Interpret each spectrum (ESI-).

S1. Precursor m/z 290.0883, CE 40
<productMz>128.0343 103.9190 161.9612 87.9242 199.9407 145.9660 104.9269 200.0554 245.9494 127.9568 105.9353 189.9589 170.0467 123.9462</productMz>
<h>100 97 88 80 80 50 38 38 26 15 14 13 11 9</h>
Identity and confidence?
Tentative composition C11H16NO8-. Some main peaks are unassigned, so the spectrum may be mixed. The spectrum may be mixed. It comes off at 2.2 min.

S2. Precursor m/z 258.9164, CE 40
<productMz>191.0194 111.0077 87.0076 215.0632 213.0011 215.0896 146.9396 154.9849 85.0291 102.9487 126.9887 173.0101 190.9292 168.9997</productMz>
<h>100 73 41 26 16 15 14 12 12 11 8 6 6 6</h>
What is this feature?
No formula scored well. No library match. The spectrum may be mixed. It comes off at 2.2 min.

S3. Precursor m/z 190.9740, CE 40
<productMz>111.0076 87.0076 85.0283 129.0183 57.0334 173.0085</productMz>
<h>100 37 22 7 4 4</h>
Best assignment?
Precursor loses HPO3 to 111.0076. No formula scored well. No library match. The spectrum may be mixed. It comes off at 2.2 min.

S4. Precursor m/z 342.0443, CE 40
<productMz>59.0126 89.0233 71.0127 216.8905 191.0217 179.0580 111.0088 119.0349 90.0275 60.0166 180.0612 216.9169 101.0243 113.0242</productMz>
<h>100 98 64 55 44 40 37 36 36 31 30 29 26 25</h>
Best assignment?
No formula scored well. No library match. The spectrum may be mixed. It comes off at 2.2 min.

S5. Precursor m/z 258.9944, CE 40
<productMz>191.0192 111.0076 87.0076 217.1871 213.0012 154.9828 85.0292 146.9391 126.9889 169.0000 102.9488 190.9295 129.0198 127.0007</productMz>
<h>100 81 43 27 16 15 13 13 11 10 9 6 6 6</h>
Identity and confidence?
No formula scored well. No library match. The spectrum may be mixed. It comes off at 2.2 min.

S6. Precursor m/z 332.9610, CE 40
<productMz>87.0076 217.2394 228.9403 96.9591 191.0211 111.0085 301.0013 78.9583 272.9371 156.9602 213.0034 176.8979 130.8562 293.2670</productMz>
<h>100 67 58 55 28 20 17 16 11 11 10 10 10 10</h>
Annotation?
No formula scored well. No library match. The spectrum may be mixed. It comes off at 2.2 min.

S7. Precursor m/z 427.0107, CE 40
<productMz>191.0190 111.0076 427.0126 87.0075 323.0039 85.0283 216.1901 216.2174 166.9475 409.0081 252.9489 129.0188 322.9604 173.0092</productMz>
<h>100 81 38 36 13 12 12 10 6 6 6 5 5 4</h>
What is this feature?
No formula scored well. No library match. It comes off at 2.2 min.

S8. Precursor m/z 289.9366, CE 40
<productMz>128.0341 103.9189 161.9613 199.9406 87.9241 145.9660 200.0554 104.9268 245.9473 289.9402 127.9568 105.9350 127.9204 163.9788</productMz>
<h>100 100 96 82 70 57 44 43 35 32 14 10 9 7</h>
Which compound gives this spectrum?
Likely inorganic or metal-containing ion. It comes off at 2.2 min.

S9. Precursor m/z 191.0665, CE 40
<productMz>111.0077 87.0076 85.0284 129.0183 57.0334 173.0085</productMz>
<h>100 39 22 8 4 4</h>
<ann>"C5H3O3- (loss of CH8N2O2)" "C3H3O3- (loss of C3H8N2O2)" "C4H5O2- (loss of C2H6N2O3)" "C5H5O4- (loss of CH6N2O)" "C3H5O- (loss of C3H6N2O4)" ""</ann>
What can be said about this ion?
Tentative composition C6H11N2O5-. The spectrum may be mixed. It comes off at 2.2 min.

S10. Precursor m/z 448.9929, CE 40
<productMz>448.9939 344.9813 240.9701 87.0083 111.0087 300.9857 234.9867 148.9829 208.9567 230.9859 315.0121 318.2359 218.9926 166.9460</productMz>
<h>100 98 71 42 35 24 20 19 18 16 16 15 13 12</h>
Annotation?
Likely inorganic or metal-containing ion. A better scan would help confirm this. It comes off at 2.2 min.

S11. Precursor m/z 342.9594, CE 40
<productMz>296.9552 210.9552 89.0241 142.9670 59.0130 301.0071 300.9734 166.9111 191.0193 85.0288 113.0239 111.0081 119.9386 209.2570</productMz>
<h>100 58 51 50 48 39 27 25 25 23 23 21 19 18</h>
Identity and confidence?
No formula scored well. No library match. The spectrum may be mixed. It comes off at 2.2 min.

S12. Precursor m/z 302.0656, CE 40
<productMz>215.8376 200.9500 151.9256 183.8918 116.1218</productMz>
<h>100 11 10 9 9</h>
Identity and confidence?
Likely inorganic or metal-containing ion. It comes off at 2.2 min.

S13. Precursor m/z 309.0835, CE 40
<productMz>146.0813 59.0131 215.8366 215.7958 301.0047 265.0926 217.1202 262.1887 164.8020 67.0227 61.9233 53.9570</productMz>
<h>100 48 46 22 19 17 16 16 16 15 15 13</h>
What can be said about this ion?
No formula scored well. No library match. The spectrum may be mixed. It comes off at 2.2 min.

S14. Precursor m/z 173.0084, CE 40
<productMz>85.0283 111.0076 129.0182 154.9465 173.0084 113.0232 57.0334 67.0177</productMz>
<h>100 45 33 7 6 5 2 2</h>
<ann>"C4H5O2- (loss of C2O4)" "C5H3O3- (loss of CH2O3)" "C5H5O4- (loss of CO2)" "" "precursor" "" "" ""</ann>
What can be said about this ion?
[M-H]- of C6H6O6, probably Aconitic acid, O=C(O)C=C(CC(=O)O)C(=O)O. Class: Carboxylic acids and derivatives. It comes off at 2.2 min.
Candidates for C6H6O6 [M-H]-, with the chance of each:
  Aconitic acid, O=C(O)C=C(CC(=O)O)C(=O)O 87%
  other 13%

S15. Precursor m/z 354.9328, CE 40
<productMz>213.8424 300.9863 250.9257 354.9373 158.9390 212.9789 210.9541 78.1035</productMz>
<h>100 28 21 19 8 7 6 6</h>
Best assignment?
Likely inorganic or metal-containing ion. It comes off at 2.2 min.

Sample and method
Organism: Triticum aestivum
MS platform: Thermo Q Exactive HF-X Orbitrap
Preparation in this study: Grains (100 mg) ground in liquid nitrogen, extracted with 80% methanol, diluted to 53% methanol. Hypersil Gold C18 column, 12-min gradient, Q Exactive HF-X, positive and negative polarity.
This injection: extract: 80% methanol; material: grain; strain: Zhengmai 7698; method: negative polarity, C18; cultivar: ZM7698
Dataset: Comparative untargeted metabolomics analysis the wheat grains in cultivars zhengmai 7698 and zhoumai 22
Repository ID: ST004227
